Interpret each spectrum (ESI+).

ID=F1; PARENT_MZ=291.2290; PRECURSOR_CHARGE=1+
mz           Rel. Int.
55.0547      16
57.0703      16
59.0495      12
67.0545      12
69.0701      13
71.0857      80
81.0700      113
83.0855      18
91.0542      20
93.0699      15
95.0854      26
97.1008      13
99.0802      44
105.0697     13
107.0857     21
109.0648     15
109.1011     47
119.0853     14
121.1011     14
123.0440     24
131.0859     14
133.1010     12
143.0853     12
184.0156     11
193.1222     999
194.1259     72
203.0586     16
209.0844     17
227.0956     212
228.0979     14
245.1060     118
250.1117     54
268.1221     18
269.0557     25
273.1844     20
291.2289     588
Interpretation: The ion is C17H32NaO2+. Another ion of the same compound would help confirm this. Some main peaks are unassigned, so the spectrum may be mixed. Eluted at 7.2 min.

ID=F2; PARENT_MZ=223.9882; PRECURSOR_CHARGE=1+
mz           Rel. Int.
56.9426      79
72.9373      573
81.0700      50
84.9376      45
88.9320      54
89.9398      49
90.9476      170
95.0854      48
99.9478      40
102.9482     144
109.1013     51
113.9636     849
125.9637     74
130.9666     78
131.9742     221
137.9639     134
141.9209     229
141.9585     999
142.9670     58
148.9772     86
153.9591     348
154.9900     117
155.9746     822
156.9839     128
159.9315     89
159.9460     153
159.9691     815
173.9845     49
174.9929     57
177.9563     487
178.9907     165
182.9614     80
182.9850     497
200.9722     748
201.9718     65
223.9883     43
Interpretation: Reads as inorganic or metal-containing ion. Estimated probability 0.80. Eluted at 7.2 min.

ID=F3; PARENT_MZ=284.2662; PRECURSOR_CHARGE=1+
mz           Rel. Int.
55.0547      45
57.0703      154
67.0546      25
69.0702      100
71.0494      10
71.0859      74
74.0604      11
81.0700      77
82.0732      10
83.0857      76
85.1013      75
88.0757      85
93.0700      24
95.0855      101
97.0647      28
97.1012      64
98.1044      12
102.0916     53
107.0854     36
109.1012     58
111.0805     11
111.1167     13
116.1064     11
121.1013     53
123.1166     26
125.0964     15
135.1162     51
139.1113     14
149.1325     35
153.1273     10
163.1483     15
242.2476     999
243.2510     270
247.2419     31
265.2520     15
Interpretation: Best ion formula, uncertain: C18H35O2+. What was isolated is the M+1 isotope of that ion. Eluted at 7.2 min.

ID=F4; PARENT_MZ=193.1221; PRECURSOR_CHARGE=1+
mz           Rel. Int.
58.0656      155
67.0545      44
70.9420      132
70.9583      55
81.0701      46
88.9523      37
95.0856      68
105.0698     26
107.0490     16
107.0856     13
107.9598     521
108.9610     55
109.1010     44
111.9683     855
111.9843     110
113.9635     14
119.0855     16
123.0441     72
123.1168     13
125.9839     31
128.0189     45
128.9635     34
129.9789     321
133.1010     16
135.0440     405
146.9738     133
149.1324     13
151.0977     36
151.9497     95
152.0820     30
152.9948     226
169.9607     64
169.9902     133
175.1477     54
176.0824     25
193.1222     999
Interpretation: Best ion formula, uncertain: C12H17O2+. The call may need more than this one scan. Some main peaks are unassigned, so the spectrum may be mixed. Eluted at 7.2 min.

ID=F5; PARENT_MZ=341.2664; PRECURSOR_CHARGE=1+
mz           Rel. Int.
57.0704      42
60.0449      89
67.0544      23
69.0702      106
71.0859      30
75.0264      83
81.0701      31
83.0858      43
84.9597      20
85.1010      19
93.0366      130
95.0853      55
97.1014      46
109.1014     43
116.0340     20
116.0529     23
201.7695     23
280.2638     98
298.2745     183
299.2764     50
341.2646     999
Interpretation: Best ion formula, uncertain: C18H38NaO4+. Another ion of the same compound would help confirm this. Eluted at 7.2 min.

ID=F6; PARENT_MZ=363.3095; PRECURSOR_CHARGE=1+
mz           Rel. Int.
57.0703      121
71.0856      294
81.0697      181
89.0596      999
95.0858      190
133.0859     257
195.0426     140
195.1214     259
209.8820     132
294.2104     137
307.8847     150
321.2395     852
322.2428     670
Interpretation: Tentatively 3,6,9,12-Tetraoxatetracosan-1-ol, CCCCCCCCCCCCOCCOCCOCCOCCO or a related isomer (C20H42O5, [M+H]+). Eluted at 7.2 min.

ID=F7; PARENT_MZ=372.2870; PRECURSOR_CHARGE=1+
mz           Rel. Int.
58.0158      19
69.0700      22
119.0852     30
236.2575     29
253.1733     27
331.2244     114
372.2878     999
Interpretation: The ion is C22H39NNaO2+. Another ion of the same compound would help confirm this. Eluted at 7.2 min.

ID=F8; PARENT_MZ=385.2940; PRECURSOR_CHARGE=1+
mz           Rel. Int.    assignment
55.0546      66           C4H7+
57.0341      66           C3H5O+
57.0703      328          C4H9+
67.0545      86           C5H7+
69.0338      498          C4H5O+
69.0701      131          C5H9+
71.0859      210          C5H11+
81.0337      599          C5H5O+
81.0700      276          C6H9+
83.0491      253          C5H7O+
85.1015      84           C6H13+
95.0854      285          C7H11+
97.1009      67           C7H13+
109.1012     106          C8H13+
111.0439     77           C6H7O2+
121.1009     81           C9H13+
122.1467     59
125.8322     59
129.0544     635          C6H9O3+
174.8936     53
201.9954     68
281.2069     56
324.3259     103
341.3010     59
345.2037     999
370.4473     60
385.2904     394          C22H41O5+ precursor
Interpretation: The ion is C22H41O5+. This scan alone may not settle the call. Estimated probability 0.96. Eluted at 7.2 min.

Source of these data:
Sample origin: Mus musculus
Acquired on: Q Exactive
Sample: treatment: sleep deprivation; method: C18 reverse phase, positive mode, Q Exactive; material: serum; strain: C57BL/6N; extract: methanol-water (4:1)
Dataset: ONR Primary - plasma
Tags: sleep, GNPS, plasma, metabolomics
Accession: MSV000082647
